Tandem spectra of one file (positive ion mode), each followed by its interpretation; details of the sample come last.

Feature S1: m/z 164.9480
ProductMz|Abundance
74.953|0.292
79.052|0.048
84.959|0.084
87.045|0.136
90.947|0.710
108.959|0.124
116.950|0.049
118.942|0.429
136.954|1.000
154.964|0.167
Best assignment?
Likely inorganic or metal-containing ion. Estimated probability 0.80. It comes off at 0.7 min.

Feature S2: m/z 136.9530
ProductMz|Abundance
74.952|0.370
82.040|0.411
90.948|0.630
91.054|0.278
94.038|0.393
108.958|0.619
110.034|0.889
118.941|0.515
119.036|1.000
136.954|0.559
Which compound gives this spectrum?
Likely inorganic or metal-containing ion. This scan alone may not settle the call. Estimated probability 0.78. It comes off at 0.6 min.

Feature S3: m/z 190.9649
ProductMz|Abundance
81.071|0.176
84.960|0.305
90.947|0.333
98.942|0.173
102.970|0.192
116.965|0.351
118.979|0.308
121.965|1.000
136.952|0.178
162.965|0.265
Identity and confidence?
Likely inorganic or metal-containing ion. This scan alone may not settle the call. Estimated probability 0.78. It comes off at 0.4 min.

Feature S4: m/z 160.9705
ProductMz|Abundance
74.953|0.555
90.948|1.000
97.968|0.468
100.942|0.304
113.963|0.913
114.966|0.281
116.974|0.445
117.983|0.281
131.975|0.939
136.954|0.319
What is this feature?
Likely inorganic or metal-containing ion. Estimated probability 0.80. It comes off at 0.9 min.

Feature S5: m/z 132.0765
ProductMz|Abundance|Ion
87.055|0.140|C3H7N2O+ loss of CH3NO
87.080|0.055|
90.055|1.000|C3H8NO2+ loss of CH2N2
114.066|0.062|C4H8N3O+ loss of H2O
132.077|0.567|C4H10N3O2+ (precursor)
Annotation?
[M+H]+ of C4H9N3O2, probably Creatine, CN(CC(=O)O)C(=N)N. Estimated probability 0.86. It comes off at 0.3 min.
Structure candidates for C4H9N3O2 [M+H]+, most likely first: 86% Creatine, CN(CC(=O)O)C(=N)N | 14% something else

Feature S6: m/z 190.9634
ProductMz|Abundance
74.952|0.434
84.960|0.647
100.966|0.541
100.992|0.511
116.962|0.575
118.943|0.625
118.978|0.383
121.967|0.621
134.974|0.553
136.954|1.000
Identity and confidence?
Likely inorganic or metal-containing ion. This scan alone may not settle the call. Estimated probability 0.78. It comes off at 0.8 min.

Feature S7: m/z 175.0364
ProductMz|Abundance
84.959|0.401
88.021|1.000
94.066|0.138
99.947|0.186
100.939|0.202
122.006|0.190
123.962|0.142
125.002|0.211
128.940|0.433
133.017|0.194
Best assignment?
Possibly a dimer of the ion at 88.021. It comes off at 0.8 min.

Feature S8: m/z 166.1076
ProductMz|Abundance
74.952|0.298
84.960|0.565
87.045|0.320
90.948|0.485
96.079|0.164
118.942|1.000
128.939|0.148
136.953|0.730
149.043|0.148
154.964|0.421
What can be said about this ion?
Tentative composition C6H16NO4+. The call may need more than this one scan. Much of the strong signal is not assigned to this ion. It comes off at 0.5 min.

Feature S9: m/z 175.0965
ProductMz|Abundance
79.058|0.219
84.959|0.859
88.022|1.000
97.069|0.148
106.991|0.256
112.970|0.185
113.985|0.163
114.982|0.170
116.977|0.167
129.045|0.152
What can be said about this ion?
Unassigned. It comes off at 0.7 min.

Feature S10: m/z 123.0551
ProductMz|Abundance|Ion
78.033|0.042|C5H4N+ loss of CH3NO
80.049|0.888|C5H6N+ loss of HNCO
81.053|0.039|
88.020|0.020|
93.957|0.018|
96.045|0.125|C5H6NO+ loss of HCN
105.042|0.020|
106.028|0.032|
123.055|1.000|C6H7N2O+ (precursor)
What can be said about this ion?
[M+H]+ of C6H6N2O, probably Nicotinamide, NC(=O)c1cccnc1. Likely class: Pyridines and derivatives. Estimated probability 0.90. It comes off at 0.9 min.
Structure candidates for C6H6N2O [M+H]+, most likely first: 90% Nicotinamide, NC(=O)c1cccnc1 | 10% something else

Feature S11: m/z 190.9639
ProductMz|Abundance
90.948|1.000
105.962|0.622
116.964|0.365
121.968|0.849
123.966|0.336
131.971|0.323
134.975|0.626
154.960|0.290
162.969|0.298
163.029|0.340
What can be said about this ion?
Likely inorganic or metal-containing ion. This scan alone may not settle the call. Estimated probability 0.78. It comes off at 0.6 min.

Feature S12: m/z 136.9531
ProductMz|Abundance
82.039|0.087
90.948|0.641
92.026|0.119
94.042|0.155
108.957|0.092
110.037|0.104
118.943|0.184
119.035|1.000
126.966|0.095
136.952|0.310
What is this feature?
Likely inorganic or metal-containing ion. This scan alone may not settle the call. Estimated probability 0.78. It comes off at 0.6 min.

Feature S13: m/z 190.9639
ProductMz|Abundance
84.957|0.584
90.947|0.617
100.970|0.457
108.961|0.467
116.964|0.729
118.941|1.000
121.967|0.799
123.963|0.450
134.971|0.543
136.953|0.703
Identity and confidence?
Likely inorganic or metal-containing ion. This scan alone may not settle the call. Estimated probability 0.78. It comes off at 1.1 min.

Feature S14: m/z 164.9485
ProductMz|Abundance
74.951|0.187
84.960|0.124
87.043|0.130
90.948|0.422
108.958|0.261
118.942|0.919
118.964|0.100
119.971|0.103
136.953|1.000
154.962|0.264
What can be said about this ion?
Likely inorganic or metal-containing ion. Estimated probability 0.80. It comes off at 0.6 min.

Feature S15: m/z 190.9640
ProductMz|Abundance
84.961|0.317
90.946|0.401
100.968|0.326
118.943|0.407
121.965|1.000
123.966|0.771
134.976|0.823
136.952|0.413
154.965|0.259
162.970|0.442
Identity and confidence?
Likely inorganic or metal-containing ion. This scan alone may not settle the call. Estimated probability 0.78. It comes off at 0.7 min.

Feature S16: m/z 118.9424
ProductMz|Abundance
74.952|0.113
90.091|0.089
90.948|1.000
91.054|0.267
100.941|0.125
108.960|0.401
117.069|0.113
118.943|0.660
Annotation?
Likely inorganic or metal-containing ion. Estimated probability 0.80. It comes off at 1.1 min.

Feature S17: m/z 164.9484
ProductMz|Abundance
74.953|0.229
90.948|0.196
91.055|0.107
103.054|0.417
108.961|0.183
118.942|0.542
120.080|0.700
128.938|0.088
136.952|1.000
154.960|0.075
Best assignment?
Likely inorganic or metal-containing ion. Estimated probability 0.80. It comes off at 0.8 min.

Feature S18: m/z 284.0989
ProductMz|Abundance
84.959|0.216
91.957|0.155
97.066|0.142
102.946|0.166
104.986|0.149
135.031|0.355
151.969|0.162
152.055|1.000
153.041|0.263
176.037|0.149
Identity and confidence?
Tentative composition C10H14N5O5+. Much of the strong signal is not assigned to this ion. It comes off at 0.7 min.

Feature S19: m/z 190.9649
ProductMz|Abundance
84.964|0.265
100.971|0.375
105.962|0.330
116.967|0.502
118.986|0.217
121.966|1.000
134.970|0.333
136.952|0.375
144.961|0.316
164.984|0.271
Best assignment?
Likely inorganic or metal-containing ion. This scan alone may not settle the call. Estimated probability 0.78. It comes off at 0.4 min.

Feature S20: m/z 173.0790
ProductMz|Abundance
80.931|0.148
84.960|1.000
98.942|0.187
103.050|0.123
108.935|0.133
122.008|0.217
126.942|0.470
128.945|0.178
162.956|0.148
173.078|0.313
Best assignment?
Likely inorganic or metal-containing ion. This scan alone may not settle the call. Estimated probability 0.75. It comes off at 1.1 min.

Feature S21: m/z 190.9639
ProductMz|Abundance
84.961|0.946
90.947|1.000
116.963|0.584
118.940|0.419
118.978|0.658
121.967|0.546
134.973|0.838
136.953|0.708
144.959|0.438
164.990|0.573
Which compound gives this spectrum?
Likely inorganic or metal-containing ion. This scan alone may not settle the call. Estimated probability 0.77. It comes off at 0.9 min.

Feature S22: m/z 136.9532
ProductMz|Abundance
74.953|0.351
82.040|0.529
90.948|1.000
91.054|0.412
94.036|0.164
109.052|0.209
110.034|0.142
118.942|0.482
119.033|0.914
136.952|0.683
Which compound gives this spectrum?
Losses from the precursor: H2O to 118.942, CH2O2 to 90.948. It comes off at 0.6 min.

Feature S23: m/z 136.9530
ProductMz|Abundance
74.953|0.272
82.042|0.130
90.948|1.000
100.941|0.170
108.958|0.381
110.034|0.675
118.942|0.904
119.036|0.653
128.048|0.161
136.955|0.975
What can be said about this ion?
Likely inorganic or metal-containing ion. Estimated probability 0.80. It comes off at 0.7 min.

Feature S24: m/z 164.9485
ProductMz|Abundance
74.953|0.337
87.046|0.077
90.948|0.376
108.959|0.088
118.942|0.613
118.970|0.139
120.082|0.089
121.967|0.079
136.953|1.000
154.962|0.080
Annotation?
Likely inorganic or metal-containing ion. Estimated probability 0.80. It comes off at 0.7 min.

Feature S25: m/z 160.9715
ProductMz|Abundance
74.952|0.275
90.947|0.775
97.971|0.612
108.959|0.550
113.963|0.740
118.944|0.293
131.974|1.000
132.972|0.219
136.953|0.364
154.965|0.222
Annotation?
Likely inorganic or metal-containing ion. Estimated probability 0.80. It comes off at 1.0 min.

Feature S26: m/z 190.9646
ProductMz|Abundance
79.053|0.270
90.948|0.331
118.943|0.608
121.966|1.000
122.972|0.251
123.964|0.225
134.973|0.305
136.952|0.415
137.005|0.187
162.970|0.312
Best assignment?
Likely inorganic or metal-containing ion. This scan alone may not settle the call. Estimated probability 0.78. It comes off at 0.4 min.

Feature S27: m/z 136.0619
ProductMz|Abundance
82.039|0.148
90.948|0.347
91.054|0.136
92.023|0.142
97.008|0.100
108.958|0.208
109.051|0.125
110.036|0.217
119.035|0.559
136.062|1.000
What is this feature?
The ion is C5H6N5+. It comes off at 0.6 min.

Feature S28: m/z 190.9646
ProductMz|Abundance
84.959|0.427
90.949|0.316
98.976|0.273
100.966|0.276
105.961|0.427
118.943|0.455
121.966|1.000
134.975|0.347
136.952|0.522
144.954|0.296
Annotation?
Likely inorganic or metal-containing ion. This scan alone may not settle the call. Estimated probability 0.78. It comes off at 0.5 min.

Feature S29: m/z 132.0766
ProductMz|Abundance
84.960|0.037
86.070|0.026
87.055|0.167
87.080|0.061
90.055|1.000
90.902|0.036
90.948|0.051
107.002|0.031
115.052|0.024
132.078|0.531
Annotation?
Losses from the precursor: CH3NO to 87.055. Ranked ion formulas (unconfirmed): C4H10N3O2+ 0.82. Top candidate: [M+H]+ of C4H9N3O2. Assuming C4H10N3O2+: fragment formulas: 90.055 C3H8NO2+, 87.055 C3H7N2O+. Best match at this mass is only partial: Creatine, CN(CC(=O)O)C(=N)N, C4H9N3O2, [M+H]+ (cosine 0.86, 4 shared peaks). It comes off at 0.3 min.

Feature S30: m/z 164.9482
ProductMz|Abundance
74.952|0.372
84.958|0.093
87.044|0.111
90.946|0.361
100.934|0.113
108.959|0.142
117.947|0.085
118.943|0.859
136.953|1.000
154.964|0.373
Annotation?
Likely inorganic or metal-containing ion. Estimated probability 0.80. It comes off at 0.7 min.

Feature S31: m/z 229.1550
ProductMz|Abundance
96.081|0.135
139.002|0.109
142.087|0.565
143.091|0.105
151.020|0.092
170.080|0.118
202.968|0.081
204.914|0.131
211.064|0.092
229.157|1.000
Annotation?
Tentative composition C11H21N2O3+. It comes off at 0.6 min.

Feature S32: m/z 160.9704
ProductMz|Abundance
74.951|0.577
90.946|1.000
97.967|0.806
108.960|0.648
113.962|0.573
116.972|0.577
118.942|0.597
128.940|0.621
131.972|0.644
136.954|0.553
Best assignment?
Likely inorganic or metal-containing ion. Estimated probability 0.80. It comes off at 1.0 min.

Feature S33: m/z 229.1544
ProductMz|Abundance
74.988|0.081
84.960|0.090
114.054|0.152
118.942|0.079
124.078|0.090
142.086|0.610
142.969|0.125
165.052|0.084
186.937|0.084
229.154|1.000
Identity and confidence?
The ion is C11H21N2O3+. This scan alone may not settle the call. It comes off at 0.5 min.

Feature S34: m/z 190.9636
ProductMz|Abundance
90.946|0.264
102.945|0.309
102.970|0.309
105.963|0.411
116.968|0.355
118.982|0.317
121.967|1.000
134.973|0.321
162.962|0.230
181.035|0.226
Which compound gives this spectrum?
Likely inorganic or metal-containing ion. This scan alone may not settle the call. Estimated probability 0.77. It comes off at 0.5 min.

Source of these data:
Mass spectrometer: maXis
This injection: run type: pooled QC
Dataset: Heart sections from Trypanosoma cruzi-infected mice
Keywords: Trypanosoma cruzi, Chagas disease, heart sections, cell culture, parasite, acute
